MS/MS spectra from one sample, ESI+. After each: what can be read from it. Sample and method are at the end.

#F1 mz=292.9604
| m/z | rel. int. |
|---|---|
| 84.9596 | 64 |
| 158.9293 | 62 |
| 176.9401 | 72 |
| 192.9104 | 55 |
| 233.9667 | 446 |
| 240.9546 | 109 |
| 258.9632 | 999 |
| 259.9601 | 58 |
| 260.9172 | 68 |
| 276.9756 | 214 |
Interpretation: Reads as inorganic or metal-containing ion. (p = 0.80). tR 0.1 min.

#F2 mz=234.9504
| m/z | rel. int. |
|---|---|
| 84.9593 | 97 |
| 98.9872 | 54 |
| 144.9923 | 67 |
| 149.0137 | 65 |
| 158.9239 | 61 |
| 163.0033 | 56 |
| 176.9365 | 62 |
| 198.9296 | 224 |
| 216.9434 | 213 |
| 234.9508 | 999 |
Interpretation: Reads as inorganic or metal-containing ion. (p = 0.80). tR 0.1 min.

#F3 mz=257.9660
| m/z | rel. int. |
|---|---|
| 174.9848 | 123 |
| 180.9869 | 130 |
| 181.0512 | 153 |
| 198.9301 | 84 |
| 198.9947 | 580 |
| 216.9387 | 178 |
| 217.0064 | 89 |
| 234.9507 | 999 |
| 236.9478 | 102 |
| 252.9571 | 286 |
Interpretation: Reads as inorganic or metal-containing ion. (p = 0.80). tR 0.2 min.

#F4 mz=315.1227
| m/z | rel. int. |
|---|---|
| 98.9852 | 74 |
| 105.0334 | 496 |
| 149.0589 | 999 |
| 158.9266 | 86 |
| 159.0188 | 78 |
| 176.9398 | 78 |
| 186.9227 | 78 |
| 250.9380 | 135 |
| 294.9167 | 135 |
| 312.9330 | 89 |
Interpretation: [M+H]+ of C18H18O5, probably Diethylene glycol dibenzoate, O=C(OCCOCCOC(=O)c1ccccc1)c1ccccc1. (p = 0.71). tR 0.2 min.
Candidates for C18H18O5 [M+H]+, with the chance of each: Diethylene glycol dibenzoate, O=C(OCCOCCOC(=O)c1ccccc1)c1ccccc1, p=0.71; other, p=0.29
Annotated peaks: 149.0589: C9H9O2+ (piece *CCOC(=O)c1ccccc1); 105.0334: C7H5O+ benzoyl

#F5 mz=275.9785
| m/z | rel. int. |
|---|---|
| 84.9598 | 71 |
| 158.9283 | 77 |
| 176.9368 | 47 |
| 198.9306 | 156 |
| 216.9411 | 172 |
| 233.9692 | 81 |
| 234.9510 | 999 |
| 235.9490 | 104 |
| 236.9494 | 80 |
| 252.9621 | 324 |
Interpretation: Reads as inorganic or metal-containing ion. (p = 0.80). tR 0.2 min.

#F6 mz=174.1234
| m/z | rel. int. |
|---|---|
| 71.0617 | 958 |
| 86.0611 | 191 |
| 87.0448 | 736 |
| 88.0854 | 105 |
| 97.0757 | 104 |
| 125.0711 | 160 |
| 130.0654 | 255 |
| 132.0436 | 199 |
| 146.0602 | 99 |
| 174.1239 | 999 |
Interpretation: The ion is C7H16N3O2+. A better scan would help confirm this. tR 0.4 min.

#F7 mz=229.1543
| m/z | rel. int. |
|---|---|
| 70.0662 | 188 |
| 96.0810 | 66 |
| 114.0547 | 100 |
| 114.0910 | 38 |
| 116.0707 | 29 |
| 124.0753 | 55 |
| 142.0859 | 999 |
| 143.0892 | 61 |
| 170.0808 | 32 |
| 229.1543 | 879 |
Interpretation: [M]+ of C11H21N2O3; best candidate, uncertain: Tmap, CC(C(=O)N1CCCC1C(=O)[O-])[N+](C)(C)C. (p = 0.69). tR 0.4 min.
Candidates, with the chance of each: Tmap, CC(C(=O)N1CCCC1C(=O)[O-])[N+](C)(C)C as [M]+, p=0.69; C[N+](C)(C)CCC(=O)N1CCCC1C(=O)O as [M]+ (in silico), p=0.03; other, p=0.28
Annotated peaks: 229.1543: C11H21N2O3+ (precursor); 142.0859: C7H12NO2+; 124.0753: C7H10NO+; 114.0547: C5H8NO2+; 96.0810: C6H10N+

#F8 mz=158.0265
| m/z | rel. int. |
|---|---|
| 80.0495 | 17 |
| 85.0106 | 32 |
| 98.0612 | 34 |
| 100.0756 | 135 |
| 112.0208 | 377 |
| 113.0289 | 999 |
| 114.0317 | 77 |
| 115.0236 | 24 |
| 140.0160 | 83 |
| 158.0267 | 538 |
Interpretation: [M+H]+ of C6H7NO2S, probably Cc1ncsc1CC(=O)O. (p = 0.74). tR 0.5 min.
Candidates for C6H7NO2S [M+H]+, with the chance of each: Cc1ncsc1CC(=O)O, p=0.74; other, p=0.26
Annotated peaks: 158.0267: C6H8NO2S+ (precursor); 140.0160: C6H6NOS+; 112.0208: C5H6NS+

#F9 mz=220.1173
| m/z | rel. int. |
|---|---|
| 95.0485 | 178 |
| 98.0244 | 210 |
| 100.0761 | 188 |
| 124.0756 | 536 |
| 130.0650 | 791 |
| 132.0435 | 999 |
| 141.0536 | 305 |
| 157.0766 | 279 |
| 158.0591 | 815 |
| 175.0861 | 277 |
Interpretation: [M+H]+ of C9H17NO5, probably pantothenic acid, CC(C)(CO)C(O)C(=O)NCCC(=O)O. (p = 0.79). tR 0.6 min.
Candidates for C9H17NO5 [M+H]+, with the chance of each: pantothenic acid, CC(C)(CO)C(O)C(=O)NCCC(=O)O, p=0.79; 3-[(3,5-dihydroxy-3-methylpentanoyl)amino]propanoic acid, CC(O)(CCO)CC(=O)NCCC(=O)O, p=0.03; other, p=0.18
Annotated peaks: 141.0536: C7H9O3+; 132.0435: C8H6NO+; 130.0650: C9H8N+; 124.0756: C7H10NO+; 100.0761: C5H10NO+; 95.0485: C6H7O+

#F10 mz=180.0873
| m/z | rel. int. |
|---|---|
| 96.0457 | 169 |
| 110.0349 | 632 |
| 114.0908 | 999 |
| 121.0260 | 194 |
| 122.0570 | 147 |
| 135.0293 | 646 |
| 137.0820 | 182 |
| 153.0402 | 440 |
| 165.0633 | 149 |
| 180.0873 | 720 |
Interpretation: C7H10N5O+; most likely C7H9N5O as [M+H]+. No structure assigned. Likely class: Imidazopyrimidines. A better scan would help confirm this. (p = 0.93). tR 0.6 min.
Candidates for C7H9N5O [M+H]+, with the chance of each: CN(C)c1nc2nc[nH]c2c(=O)[nH]1, p=0.29; other, p=0.71
Annotated peaks: 180.0873: C7H10N5O+ (precursor); 165.0633: C6H7N5O+•; 137.0820: C6H9N4+; 135.0293: C5H3N4O+; 121.0260: C5H3N3O+•; 110.0349: C4H4N3O+

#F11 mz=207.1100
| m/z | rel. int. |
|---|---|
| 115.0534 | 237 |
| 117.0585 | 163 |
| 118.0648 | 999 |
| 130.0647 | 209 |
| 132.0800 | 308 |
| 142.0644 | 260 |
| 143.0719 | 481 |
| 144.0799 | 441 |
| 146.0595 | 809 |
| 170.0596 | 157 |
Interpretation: The ion is C9H16N2NaO2+. Another ion of the same compound would help confirm this. tR 0.7 min.

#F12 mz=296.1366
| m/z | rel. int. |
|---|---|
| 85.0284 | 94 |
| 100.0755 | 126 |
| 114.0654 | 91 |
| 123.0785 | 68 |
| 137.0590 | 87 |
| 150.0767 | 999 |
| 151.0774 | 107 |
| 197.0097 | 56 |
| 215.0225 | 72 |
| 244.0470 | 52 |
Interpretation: Low-mass fragments fit 114.0654 C4H8N3O+, 85.0284 C4H5O2+. No confident formula. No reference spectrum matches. tR 0.9 min.

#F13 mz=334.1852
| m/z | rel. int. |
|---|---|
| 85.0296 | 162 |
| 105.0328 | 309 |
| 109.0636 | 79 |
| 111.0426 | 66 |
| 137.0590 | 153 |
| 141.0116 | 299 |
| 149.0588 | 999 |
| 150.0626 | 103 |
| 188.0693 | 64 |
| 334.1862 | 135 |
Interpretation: The ion is C15H28NO7+. A better scan would help confirm this. (p = 0.94). tR 0.9 min.
Annotated peaks: 334.1862: C15H28NO7+ (precursor); 149.0588: C9H9O2+; 137.0590: C8H9O2+; 109.0636: C7H9O+; 105.0328: C7H5O+

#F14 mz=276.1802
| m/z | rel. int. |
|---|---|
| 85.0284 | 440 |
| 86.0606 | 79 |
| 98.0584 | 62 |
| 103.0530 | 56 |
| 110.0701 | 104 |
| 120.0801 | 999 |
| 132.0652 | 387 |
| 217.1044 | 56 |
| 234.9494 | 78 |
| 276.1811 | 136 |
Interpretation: Probably CAR 6:0;O, C13H25NO5, as [M+H]+. (p = 0.73). tR 1.0 min.
Annotated peaks: 276.1811: C13H26NO5+ (precursor); 132.0652: C5H10NO3+; 120.0801: C8H10N+; 103.0530: C8H7+; 86.0606: C4H8NO+; 85.0284: C4H5O2+

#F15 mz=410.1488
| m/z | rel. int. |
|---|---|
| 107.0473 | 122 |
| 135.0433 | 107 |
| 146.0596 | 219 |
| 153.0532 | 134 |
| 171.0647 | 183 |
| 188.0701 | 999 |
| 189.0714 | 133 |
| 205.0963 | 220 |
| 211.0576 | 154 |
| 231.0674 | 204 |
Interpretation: No confident formula. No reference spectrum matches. tR 1.0 min.

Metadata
Source: Homo sapiens
MS platform: impact
Method: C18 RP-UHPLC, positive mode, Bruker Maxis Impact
Material: Urine
Clinical group: type 1 diabetes
Data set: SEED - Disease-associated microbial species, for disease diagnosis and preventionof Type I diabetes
